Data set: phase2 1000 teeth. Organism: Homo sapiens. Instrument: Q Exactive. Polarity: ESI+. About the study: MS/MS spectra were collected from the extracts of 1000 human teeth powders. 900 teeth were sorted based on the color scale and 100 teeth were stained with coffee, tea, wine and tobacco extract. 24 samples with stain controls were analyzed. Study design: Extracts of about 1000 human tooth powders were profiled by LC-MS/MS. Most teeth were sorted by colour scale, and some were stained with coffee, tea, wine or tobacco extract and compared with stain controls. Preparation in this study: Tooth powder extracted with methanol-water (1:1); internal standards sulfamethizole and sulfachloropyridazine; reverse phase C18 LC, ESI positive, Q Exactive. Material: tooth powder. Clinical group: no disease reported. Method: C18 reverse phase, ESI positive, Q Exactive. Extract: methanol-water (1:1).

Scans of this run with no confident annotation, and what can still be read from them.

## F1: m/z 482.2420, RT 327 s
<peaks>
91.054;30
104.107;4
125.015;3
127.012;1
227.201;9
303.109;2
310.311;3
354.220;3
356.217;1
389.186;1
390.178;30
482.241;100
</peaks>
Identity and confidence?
By mass alone: 104.107 C5H14NO+, 91.054 C7H7+.

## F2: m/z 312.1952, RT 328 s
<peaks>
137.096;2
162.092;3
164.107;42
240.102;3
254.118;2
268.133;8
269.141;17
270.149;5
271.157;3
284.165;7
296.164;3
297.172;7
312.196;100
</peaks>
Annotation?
[M+H]+ of C20H25NO2; a weak lead is CC1=CC(=O)C(C(C)C)=CC1=Nc1cc(C(C)C)c(O)cc1C or something close to it.
Peak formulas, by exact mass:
m/z 312.196 C20H26NO2+ (precursor)
m/z 297.172 C19H23NO2+•
m/z 296.164 C19H22NO2+ loss of CH4
m/z 284.165 C18H22NO2+ loss of C2H4
m/z 270.149 C17H20NO2+ loss of C3H6
m/z 269.141 C17H19NO2+•
m/z 268.133 C17H18NO2+ loss of C3H8
m/z 254.118 C16H16NO2+ loss of C4H10
m/z 240.102 C15H14NO2+ loss of C5H12
m/z 164.107 C10H14NO+
m/z 162.092 C10H12NO+
m/z 137.096 C9H13O+
Chance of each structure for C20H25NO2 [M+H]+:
CC1=CC(=O)C(C(C)C)=CC1=Nc1cc(C(C)C)c(O)cc1C, p=0.41
none of these, p=0.59

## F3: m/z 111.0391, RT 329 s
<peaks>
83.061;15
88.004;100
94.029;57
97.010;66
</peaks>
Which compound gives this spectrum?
Unassigned.

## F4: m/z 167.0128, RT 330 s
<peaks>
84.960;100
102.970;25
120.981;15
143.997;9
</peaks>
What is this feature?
Reads as inorganic or metal-containing ion.

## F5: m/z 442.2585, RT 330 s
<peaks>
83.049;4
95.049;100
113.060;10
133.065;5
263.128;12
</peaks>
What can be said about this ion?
Ion formula probably C26H36NO5+. A better scan would help confirm this.
Peak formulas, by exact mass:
m/z 263.128 C15H19O4+
m/z 133.065 C9H9O+
m/z 113.060 C6H9O2+
m/z 95.049 C6H7O+
m/z 83.049 C5H7O+

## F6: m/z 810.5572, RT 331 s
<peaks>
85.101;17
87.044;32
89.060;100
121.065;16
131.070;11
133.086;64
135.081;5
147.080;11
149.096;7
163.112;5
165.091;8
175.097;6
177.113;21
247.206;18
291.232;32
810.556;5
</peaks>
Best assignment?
[M+NH4]+ of C41H76O14; a weak lead is CCCCCCCCCc1ccc(OCCOCCOCCOCCOCCOCCOCCOCCOCCOCCOCCOCCOCCO)cc1 or something close to it.
Peak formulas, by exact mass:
m/z 810.556 C41H80NO14+ (precursor)
m/z 291.232 C19H31O2+
m/z 247.206 C17H27O+
m/z 177.113 C8H17O4+
m/z 175.097 C8H15O4+
m/z 165.091 C10H13O2+
m/z 163.112 C11H15O+
m/z 149.096 C10H13O+
m/z 147.080 C10H11O+
m/z 135.081 C9H11O+
m/z 133.086 C6H13O3+
m/z 131.070 C6H11O3+
m/z 121.065 C8H9O+
m/z 89.060 C4H9O2+
m/z 87.044 C4H7O2+
m/z 85.101 C6H13+
Chance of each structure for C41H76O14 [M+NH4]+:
CCCCCCCCCc1ccc(OCCOCCOCCOCCOCCOCCOCCOCCOCCOCCOCCOCCOCCO)cc1, p=0.23
CCCCCCC(C)(C)c1ccc(OCCOCCOCCOCCOCCOCCOCCOCCOCCOCCOCCOCCOCCO)cc1, p=0.05
CCC(C)CCC(CC)c1ccc(OCCOCCOCCOCCOCCOCCOCCOCCOCCOCCOCCOCCOCCO)cc1, p=0.05
CCCCCC(C)(CC)c1ccc(OCCOCCOCCOCCOCCOCCOCCOCCOCCOCCOCCOCCOCCO)cc1, p=0.03
none of these, p=0.64

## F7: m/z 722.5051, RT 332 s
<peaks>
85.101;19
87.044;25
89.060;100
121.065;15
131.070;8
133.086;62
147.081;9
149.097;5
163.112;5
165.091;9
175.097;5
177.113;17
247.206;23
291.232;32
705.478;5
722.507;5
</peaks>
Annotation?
[M+NH4]+ of C37H68O12; a weak lead is CCCCCCCCCc1ccc(OCCOCCOCCOCCOCCOCCOCCOCCOCCOCCOCCO)cc1 or something close to it.
Peak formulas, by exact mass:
m/z 722.507 C37H72NO12+ (precursor)
m/z 705.478 C37H69O12+ loss of NH3
m/z 291.232 C19H31O2+
m/z 247.206 C17H27O+
m/z 177.113 C8H17O4+
m/z 175.097 C8H15O4+
m/z 165.091 C10H13O2+
m/z 163.112 C11H15O+
m/z 149.097 C10H13O+
m/z 147.081 C10H11O+
m/z 133.086 C6H13O3+
m/z 131.070 C6H11O3+
m/z 121.065 C8H9O+
m/z 89.060 C4H9O2+
m/z 87.044 C4H7O2+
m/z 85.101 C6H13+
Chance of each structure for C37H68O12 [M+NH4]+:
CCCCCCCCCc1ccc(OCCOCCOCCOCCOCCOCCOCCOCCOCCOCCOCCO)cc1, p=0.37
CCCCCCC(C)(C)c1ccc(OCCOCCOCCOCCOCCOCCOCCOCCOCCOCCOCCO)cc1, p=0.11
CCC(C)CCC(CC)c1ccc(OCCOCCOCCOCCOCCOCCOCCOCCOCCOCCOCCO)cc1, p=0.06
none of these, p=0.46

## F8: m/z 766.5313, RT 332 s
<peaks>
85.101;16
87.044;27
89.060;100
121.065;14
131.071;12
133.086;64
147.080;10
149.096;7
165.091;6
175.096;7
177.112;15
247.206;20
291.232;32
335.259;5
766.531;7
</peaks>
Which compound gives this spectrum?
[M+NH4]+ of C39H72O13; a weak lead is CCCCCCCCCc1ccc(OCCOCCOCCOCCOCCOCCOCCOCCOCCOCCOCCOCCO)cc1 or something close to it.
Peak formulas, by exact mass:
m/z 766.531 C39H76NO13+ (precursor)
m/z 335.259 C21H35O3+
m/z 291.232 C19H31O2+
m/z 247.206 C17H27O+
m/z 177.112 C8H17O4+
m/z 175.096 C8H15O4+
m/z 165.091 C10H13O2+
m/z 149.096 C10H13O+
m/z 147.080 C10H11O+
m/z 133.086 C6H13O3+
m/z 131.071 C6H11O3+
m/z 121.065 C8H9O+
m/z 89.060 C4H9O2+
m/z 87.044 C4H7O2+
m/z 85.101 C6H13+
Chance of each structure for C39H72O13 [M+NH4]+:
CCCCCCCCCc1ccc(OCCOCCOCCOCCOCCOCCOCCOCCOCCOCCOCCOCCO)cc1, p=0.33
CCCCCCC(C)(C)c1ccc(OCCOCCOCCOCCOCCOCCOCCOCCOCCOCCOCCOCCO)cc1, p=0.04
none of these, p=0.63

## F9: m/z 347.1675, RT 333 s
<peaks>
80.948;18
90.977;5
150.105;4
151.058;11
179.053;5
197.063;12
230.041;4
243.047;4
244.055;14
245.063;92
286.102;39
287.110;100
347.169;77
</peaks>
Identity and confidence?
Tentative formulas, best first: C20H27O3S+ 0.44.

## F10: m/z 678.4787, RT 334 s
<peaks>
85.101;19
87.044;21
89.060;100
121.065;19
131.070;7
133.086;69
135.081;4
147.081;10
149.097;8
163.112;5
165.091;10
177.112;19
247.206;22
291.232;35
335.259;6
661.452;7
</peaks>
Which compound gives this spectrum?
[M+NH4]+ of C35H64O11; a weak lead is CCCCCCCCCc1ccc(OCCOCCOCCOCCOCCOCCOCCOCCOCCOCCO)cc1 or something close to it. Class: Phenol ethers.
Peak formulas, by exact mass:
m/z 661.452 C35H65O11+ loss of NH3
m/z 335.259 C21H35O3+
m/z 291.232 C19H31O2+
m/z 247.206 C17H27O+
m/z 177.112 C8H17O4+
m/z 165.091 C10H13O2+
m/z 163.112 C11H15O+
m/z 149.097 C10H13O+
m/z 147.081 C10H11O+
m/z 135.081 C9H11O+
m/z 133.086 C6H13O3+
m/z 131.070 C6H11O3+
m/z 121.065 C8H9O+
m/z 89.060 C4H9O2+
m/z 87.044 C4H7O2+
m/z 85.101 C6H13+
Chance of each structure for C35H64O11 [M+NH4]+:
CCCCCCCCCc1ccc(OCCOCCOCCOCCOCCOCCOCCOCCOCCOCCO)cc1, p=0.18
CCCCCCC(C)(C)c1ccc(OCCOCCOCCOCCOCCOCCOCCOCCOCCOCCO)cc1, p=0.14
CC(C)CC(C)CC(C)c1ccc(OCCOCCOCCOCCOCCOCCOCCOCCOCCOCCO)cc1, p=0.06
none of these, p=0.62

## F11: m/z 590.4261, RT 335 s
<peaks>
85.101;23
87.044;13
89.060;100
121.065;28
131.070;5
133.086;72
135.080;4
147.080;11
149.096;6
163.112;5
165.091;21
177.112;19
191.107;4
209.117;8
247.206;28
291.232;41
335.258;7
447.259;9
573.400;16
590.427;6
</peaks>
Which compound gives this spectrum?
[M+NH4]+ of C31H56O9; a weak lead is CCCCCCCCCc1ccc(OCCOCCOCCOCCOCCOCCOCCOCCO)cc1 or something close to it. Class: Phenol ethers.
Peak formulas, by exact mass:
m/z 590.427 C31H60NO9+ (precursor)
m/z 573.400 C31H57O9+ loss of NH3
m/z 447.259 C22H39O9+
m/z 291.232 C19H31O2+
m/z 247.206 C17H27O+
m/z 209.117 C12H17O3+
m/z 191.107 C12H15O2+
m/z 165.091 C10H13O2+
m/z 163.112 C11H15O+
m/z 149.096 C10H13O+
m/z 147.080 C10H11O+
m/z 135.080 C9H11O+
m/z 131.070 C6H11O3+
m/z 121.065 C8H9O+
m/z 87.044 C4H7O2+
m/z 85.101 C6H13+
Chance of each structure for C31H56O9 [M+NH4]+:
CCCCCCCCCc1ccc(OCCOCCOCCOCCOCCOCCOCCOCCO)cc1, p=0.30
CCCCCCC(C)(C)c1ccc(OCCOCCOCCOCCOCCOCCOCCOCCO)cc1, p=0.20
none of these, p=0.50

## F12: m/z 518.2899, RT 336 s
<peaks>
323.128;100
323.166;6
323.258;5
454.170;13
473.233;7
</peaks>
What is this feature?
Tentative formulas, best first: C32H40NO5+ 0.65. Assuming C32H40NO5+: peaks explained: 473.233 C30H33O5+, 323.166 C21H23O3+, 323.128 C20H19O4+.

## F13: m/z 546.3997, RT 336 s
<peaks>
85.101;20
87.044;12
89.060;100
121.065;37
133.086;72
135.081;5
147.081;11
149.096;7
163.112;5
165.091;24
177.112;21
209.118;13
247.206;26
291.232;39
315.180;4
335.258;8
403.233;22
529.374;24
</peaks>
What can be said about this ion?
[M+NH4]+ of C29H52O8; a weak lead is CCCCCCCCCc1ccc(OCCOCCOCCOCCOCCOCCOCCO)cc1 or something close to it. Class: Benzene and substituted derivatives.
Peak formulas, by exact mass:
m/z 529.374 C29H53O8+ loss of NH3
m/z 403.233 C20H35O8+
m/z 315.180 C16H27O6+
m/z 291.232 C19H31O2+
m/z 247.206 C17H27O+
m/z 209.118 C12H17O3+
m/z 165.091 C10H13O2+
m/z 163.112 C11H15O+
m/z 149.096 C10H13O+
m/z 147.081 C10H11O+
m/z 135.081 C9H11O+
m/z 121.065 C8H9O+
m/z 87.044 C4H7O2+
m/z 85.101 C6H13+
Chance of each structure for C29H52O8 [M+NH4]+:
CCCCCCCCCc1ccc(OCCOCCOCCOCCOCCOCCOCCO)cc1, p=0.22
CCCCCCC(C)(C)c1ccc(OCCOCCOCCOCCOCCOCCOCCO)cc1, p=0.18
none of these, p=0.60

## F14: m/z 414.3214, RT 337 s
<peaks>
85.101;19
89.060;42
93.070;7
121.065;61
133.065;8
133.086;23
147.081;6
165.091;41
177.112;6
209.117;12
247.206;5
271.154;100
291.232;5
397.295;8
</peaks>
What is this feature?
Ion C23H44NO5+, likely [M+NH4]+ of C23H40O5; structure open.
Peak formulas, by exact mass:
m/z 397.295 C23H41O5+ loss of NH3
m/z 271.154 C14H23O5+
m/z 209.117 C12H17O3+
m/z 165.091 C10H13O2+
m/z 147.081 C10H11O+
m/z 133.065 C9H9O+
m/z 121.065 C8H9O+
m/z 93.070 C7H9+
m/z 85.101 C6H13+
Chance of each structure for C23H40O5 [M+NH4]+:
CCCCCCC(C)(C)c1ccc(OCCOCCOCCOCCO)cc1, p=0.30
none of these, p=0.70

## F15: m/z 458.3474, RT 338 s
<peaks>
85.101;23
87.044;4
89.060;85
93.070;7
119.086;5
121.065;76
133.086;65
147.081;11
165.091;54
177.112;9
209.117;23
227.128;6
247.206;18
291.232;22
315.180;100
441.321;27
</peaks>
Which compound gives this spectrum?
[M+NH4]+ of C25H44O6; a weak lead is CCCCCCCCCc1ccc(OCCOCCOCCOCCOCCO)cc1 or something close to it.
Peak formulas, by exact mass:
m/z 441.321 C25H45O6+ loss of NH3
m/z 315.180 C16H27O6+
m/z 247.206 C17H27O+
m/z 227.128 C12H19O4+
m/z 209.117 C12H17O3+
m/z 165.091 C10H13O2+
m/z 147.081 C10H11O+
m/z 121.065 C8H9O+
m/z 119.086 C9H11+
m/z 93.070 C7H9+
m/z 87.044 C4H7O2+
m/z 85.101 C6H13+
Chance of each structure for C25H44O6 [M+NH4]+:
CCCCCCC(C)(C)c1ccc(OCCOCCOCCOCCOCCO)cc1, p=0.28
CCCCCCCCCc1ccc(OCCOCCOCCOCCOCCO)cc1, p=0.14
none of these, p=0.58
